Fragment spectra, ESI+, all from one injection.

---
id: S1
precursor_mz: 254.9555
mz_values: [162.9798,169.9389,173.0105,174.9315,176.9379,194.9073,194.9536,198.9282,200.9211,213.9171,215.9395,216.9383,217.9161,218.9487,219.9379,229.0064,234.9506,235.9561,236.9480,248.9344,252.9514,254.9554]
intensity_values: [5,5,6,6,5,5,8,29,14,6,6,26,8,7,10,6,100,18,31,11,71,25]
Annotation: Likely inorganic or metal-containing ion. Observed at 81 s.

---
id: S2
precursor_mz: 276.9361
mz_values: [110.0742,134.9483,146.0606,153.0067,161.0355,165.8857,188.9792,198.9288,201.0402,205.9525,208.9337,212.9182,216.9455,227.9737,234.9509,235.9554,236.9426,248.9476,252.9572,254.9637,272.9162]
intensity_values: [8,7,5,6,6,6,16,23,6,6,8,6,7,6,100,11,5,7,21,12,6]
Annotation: Likely inorganic or metal-containing ion. Observed at 177 s.

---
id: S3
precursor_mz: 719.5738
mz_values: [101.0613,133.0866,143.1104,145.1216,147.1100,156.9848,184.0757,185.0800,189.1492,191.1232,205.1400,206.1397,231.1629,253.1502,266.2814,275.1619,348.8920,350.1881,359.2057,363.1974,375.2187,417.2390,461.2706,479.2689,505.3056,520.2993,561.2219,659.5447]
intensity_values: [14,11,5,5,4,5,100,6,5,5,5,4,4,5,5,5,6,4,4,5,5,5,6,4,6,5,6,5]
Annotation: Tentatively the lipid PC O-32:1 (C40H80NO7P, [M+H]+). What was isolated is the M+1 isotope of that ion. Observed at 531 s.

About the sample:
Acquired on: maXis 4G
Sample metadata: run type: blank
Study: Bile acids gavage experiment
MassIVE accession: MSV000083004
